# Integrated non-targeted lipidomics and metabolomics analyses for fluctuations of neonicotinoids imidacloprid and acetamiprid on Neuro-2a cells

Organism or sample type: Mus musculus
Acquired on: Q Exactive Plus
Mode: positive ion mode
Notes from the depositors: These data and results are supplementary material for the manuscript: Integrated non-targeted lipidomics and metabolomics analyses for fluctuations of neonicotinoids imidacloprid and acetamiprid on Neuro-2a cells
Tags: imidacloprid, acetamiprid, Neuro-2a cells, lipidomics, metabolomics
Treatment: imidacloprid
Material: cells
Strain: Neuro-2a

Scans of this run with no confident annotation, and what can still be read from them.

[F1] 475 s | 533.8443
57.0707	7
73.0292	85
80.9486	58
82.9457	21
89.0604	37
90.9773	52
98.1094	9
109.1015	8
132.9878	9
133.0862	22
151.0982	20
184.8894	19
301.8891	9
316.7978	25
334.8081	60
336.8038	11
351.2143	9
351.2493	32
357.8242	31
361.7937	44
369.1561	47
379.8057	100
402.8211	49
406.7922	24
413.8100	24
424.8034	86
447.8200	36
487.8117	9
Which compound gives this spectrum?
Reads as inorganic or metal-containing ion.

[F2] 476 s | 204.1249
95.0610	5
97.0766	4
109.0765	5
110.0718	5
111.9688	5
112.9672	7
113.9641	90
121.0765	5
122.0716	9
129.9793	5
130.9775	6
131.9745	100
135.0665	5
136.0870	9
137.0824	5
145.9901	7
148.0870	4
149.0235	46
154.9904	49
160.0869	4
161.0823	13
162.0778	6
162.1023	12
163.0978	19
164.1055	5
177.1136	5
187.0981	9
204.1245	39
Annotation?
Best ion formula, uncertain: C10H14N5+. The call may need more than this one scan. Much of the strong signal is not assigned to this ion.

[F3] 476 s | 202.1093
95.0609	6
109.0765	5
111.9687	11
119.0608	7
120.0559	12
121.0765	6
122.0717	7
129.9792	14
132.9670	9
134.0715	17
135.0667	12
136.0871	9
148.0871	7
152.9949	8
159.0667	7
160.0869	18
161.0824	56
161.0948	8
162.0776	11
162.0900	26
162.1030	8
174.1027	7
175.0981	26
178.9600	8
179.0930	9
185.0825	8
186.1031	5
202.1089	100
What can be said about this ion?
Best ion formula, uncertain: C10H12N5+. The call may need more than this one scan.
Peaks:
m/z 95.0609 C5H7N2+
m/z 109.0765 C6H9N2+ loss of C4H3N3
m/z 119.0608 C7H7N2+ loss of C3H5N3
m/z 120.0559 C6H6N3+ loss of C4H6N2
m/z 121.0765 C7H9N2+ loss of C3H3N3
m/z 122.0717 C6H8N3+ loss of C4H4N2
m/z 134.0715 C7H8N3+ loss of C3H4N2
m/z 135.0667 C6H7N4+ loss of C4H5N
m/z 136.0871 C7H10N3+ loss of C3H2N2
m/z 148.0871 C8H10N3+ loss of C2H2N2
m/z 159.0667 C8H7N4+ loss of C2H5N
m/z 160.0869 C9H10N3+ loss of CH2N2
m/z 161.0824 C8H9N4+ loss of C2H3N
m/z 161.0948 C9H11N3+•
m/z 162.0776 C7H8N5+ loss of C3H4
m/z 162.0900 C8H10N4+•
m/z 162.1030 C9H12N3+ loss of CN2
m/z 175.0981 C9H11N4+ loss of HCN
m/z 185.0825 C10H9N4+ loss of NH3
m/z 202.1089 C10H12N5+ (precursor)

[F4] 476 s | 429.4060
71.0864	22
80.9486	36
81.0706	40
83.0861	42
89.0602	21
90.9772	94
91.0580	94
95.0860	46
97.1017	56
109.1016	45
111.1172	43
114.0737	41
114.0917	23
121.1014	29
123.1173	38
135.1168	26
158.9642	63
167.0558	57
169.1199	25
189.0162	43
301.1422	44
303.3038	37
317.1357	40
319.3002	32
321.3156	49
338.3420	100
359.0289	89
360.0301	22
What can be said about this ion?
Best ion formula, uncertain: C25H53N2O3+. A better scan would help confirm this.

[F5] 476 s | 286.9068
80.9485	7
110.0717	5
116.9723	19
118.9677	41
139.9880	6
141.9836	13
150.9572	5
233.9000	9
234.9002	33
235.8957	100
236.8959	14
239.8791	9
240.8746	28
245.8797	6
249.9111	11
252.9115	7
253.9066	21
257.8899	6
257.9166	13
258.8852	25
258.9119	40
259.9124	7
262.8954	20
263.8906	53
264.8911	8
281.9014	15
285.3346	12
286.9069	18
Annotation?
Reads as inorganic or metal-containing ion.

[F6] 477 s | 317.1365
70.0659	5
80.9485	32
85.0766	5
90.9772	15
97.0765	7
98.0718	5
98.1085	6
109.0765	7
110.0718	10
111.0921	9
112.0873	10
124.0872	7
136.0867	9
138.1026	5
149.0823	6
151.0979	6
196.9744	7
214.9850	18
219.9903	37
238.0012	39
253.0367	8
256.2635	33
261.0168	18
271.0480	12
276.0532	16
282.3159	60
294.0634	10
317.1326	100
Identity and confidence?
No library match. No formula scored well. Low-mass fragments fit 138.1026 C7H12N3+, 136.0867 C7H10N3+, 124.0872 C6H10N3+, 112.0873 C5H10N3+, 111.0921 C6H11N2+, 110.0718 C5H8N3+, 109.0765 C6H9N2+, 98.0718 C4H8N3+, 97.0765 C5H9N2+, 85.0766 C4H9N2+, 70.0659 C4H8N+.

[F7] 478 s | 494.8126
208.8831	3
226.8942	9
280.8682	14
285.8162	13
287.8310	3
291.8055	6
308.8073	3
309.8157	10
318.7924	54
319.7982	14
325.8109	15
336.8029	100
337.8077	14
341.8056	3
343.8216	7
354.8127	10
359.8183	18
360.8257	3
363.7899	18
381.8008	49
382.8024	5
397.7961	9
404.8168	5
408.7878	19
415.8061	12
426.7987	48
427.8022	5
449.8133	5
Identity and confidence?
Reads as inorganic or metal-containing ion.

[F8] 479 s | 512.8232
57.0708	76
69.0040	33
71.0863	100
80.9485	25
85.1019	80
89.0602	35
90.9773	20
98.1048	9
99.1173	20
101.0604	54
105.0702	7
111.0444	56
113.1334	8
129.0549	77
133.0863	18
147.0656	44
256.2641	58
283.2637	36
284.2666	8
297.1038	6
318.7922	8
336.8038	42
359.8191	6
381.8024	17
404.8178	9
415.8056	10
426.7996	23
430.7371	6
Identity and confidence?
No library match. No formula scored well. Low-mass fragments fit 133.0863 C6H13O3+, 129.0549 C6H9O3+, 113.1334 C8H17+, 111.0444 C6H7O2+, 105.0702 C8H9+, 101.0604 C5H9O2+, 99.1173 C7H15+, 89.0602 C4H9O2+, 85.1019 C6H13+, 71.0863 C5H11+.

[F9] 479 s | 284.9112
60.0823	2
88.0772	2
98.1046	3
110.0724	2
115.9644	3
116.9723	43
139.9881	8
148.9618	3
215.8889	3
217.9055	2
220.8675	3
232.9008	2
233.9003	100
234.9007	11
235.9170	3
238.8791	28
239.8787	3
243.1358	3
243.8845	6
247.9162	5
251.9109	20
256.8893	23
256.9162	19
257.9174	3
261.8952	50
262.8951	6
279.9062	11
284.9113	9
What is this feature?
Reads as inorganic or metal-containing ion.

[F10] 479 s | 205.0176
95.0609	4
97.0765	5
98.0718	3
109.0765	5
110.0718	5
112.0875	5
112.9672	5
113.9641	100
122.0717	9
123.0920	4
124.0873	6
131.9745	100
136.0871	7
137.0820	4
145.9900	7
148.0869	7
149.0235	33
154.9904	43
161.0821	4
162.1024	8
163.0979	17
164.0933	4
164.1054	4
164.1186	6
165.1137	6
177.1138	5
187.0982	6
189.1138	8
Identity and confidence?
Probably not a sample metabolite as such: iron adduct ion, FeC7H9N4+.

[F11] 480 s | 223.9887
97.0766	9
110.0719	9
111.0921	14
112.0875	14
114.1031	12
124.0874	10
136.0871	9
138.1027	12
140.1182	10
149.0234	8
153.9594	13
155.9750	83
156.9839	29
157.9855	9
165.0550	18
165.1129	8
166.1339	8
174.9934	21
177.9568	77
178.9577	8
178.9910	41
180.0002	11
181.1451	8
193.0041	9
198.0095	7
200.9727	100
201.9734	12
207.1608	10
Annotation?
Reads as inorganic or metal-containing ion. A better scan would help confirm this.

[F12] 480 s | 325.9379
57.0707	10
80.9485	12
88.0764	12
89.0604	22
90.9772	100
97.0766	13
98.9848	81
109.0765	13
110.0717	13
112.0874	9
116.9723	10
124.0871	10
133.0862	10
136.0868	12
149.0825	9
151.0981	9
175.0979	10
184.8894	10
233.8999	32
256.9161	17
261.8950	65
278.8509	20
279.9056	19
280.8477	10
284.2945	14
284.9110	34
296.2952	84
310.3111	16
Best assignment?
Reads as inorganic or metal-containing ion. A better scan would help confirm this.

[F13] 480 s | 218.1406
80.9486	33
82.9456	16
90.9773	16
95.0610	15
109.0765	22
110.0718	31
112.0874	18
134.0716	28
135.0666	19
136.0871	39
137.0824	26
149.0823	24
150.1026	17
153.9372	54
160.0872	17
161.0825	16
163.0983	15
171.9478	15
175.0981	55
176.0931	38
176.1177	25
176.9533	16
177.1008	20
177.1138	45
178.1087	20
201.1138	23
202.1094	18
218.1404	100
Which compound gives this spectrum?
Best ion formula, uncertain: C11H16N5+.
Peaks:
m/z 95.0610 C5H7N2+
m/z 109.0765 C6H9N2+
m/z 110.0718 C5H8N3+
m/z 112.0874 C5H10N3+
m/z 134.0716 C7H8N3+ loss of C4H8N2
m/z 135.0666 C6H7N4+ loss of C5H9N
m/z 136.0871 C7H10N3+ loss of C4H6N2
m/z 137.0824 C6H9N4+ loss of C5H7N
m/z 149.0823 C7H9N4+ loss of C4H7N
m/z 150.1026 C8H12N3+ loss of C3H4N2
m/z 160.0872 C9H10N3+ loss of C2H6N2
m/z 161.0825 C8H9N4+ loss of C3H7N
m/z 163.0983 C8H11N4+ loss of C3H5N
m/z 175.0981 C9H11N4+ loss of C2H5N
m/z 176.0931 C8H10N5+ loss of C3H6
m/z 177.1008 C8H11N5+•
m/z 178.1087 C8H12N5+ loss of C3H4
m/z 201.1138 C11H13N4+ loss of NH3
m/z 202.1094 C10H12N5+ loss of CH4
m/z 218.1404 C11H16N5+ (precursor)

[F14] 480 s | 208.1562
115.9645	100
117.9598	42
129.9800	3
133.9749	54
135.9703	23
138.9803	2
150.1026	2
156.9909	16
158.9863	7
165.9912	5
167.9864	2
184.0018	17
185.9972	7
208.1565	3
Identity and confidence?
Best ion formula, uncertain: C10H18N5+. The call may need more than this one scan. Much of the strong signal is not assigned to this ion.

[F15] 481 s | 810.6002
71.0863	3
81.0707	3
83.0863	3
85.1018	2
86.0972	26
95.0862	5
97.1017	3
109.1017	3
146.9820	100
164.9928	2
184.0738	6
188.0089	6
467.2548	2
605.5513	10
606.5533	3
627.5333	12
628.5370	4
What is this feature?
Best ion formula, uncertain: C46H85NO8P+. Much of the strong signal is not assigned to this ion.

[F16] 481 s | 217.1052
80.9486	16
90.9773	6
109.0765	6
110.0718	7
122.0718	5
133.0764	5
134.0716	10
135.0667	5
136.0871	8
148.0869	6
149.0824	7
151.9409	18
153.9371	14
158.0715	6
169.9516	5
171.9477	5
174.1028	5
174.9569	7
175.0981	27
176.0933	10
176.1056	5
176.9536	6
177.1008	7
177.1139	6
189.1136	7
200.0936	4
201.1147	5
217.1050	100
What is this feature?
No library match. No formula scored well. Low-mass fragments fit 149.0824 C7H9N4+, 148.0869 C8H10N3+, 136.0871 C7H10N3+, 135.0667 C6H7N4+, 134.0716 C7H8N3+, 133.0764 C8H9N2+, 122.0718 C6H8N3+, 110.0718 C5H8N3+, 109.0765 C6H9N2+.

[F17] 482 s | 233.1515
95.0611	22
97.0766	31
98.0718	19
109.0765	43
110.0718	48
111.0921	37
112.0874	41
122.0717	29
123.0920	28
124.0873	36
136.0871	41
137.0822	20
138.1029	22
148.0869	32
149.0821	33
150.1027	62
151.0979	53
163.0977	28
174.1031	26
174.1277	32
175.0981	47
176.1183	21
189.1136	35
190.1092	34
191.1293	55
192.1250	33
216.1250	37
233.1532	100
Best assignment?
Best ion formula, uncertain: C11H17N6+. The call may need more than this one scan.
Peaks:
m/z 95.0611 C5H7N2+
m/z 97.0766 C5H9N2+
m/z 98.0718 C4H8N3+
m/z 109.0765 C6H9N2+
m/z 110.0718 C5H8N3+
m/z 111.0921 C6H11N2+
m/z 112.0874 C5H10N3+
m/z 122.0717 C6H8N3+
m/z 123.0920 C7H11N2+
m/z 124.0873 C6H10N3+
m/z 136.0871 C7H10N3+ loss of C4H7N3
m/z 137.0822 C6H9N4+ loss of C5H8N2
m/z 138.1029 C7H12N3+ loss of C4H5N3
m/z 148.0869 C8H10N3+ loss of C3H7N3
m/z 149.0821 C7H9N4+ loss of C4H8N2
m/z 150.1027 C8H12N3+ loss of C3H5N3
m/z 151.0979 C7H11N4+ loss of C4H6N2
m/z 163.0977 C8H11N4+ loss of C3H6N2
m/z 174.1031 C10H12N3+ loss of CH5N3
m/z 175.0981 C9H11N4+ loss of C2H6N2
m/z 176.1183 C10H14N3+ loss of CH3N3
m/z 189.1136 C10H13N4+ loss of CH4N2
m/z 190.1092 C9H12N5+ loss of C2H5N
m/z 191.1293 C10H15N4+ loss of CH2N2
m/z 192.1250 C9H14N5+ loss of C2H3N
m/z 216.1250 C11H14N5+ loss of NH3
m/z 233.1532 C11H17N6+ (precursor)

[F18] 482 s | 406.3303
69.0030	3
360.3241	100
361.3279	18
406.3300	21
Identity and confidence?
Best ion formula, uncertain: C23H45NNaO3+. A better scan would help confirm this.
Candidates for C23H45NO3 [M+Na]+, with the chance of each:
Serinolamide A, CCCCCCCCCCCCCC=CCCC(=O)N(C)C(CO)COC: 0.21
11-(dodecanoylamino)undecanoic acid, CCCCCCCCCCCC(=O)NCCCCCCCCCCC(=O)O: 0.03
not listed: 0.76
Peaks:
m/z 360.3241 C22H43NNaO+ loss of CH2O2
m/z 406.3300 C23H45NNaO3+ (precursor)

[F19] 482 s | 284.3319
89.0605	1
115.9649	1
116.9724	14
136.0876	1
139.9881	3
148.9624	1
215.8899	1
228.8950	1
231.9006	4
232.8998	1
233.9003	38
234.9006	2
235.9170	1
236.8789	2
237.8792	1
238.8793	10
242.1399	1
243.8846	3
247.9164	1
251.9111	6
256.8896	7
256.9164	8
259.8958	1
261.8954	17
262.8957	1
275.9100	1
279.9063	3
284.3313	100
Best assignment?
Reads as inorganic or metal-containing ion.
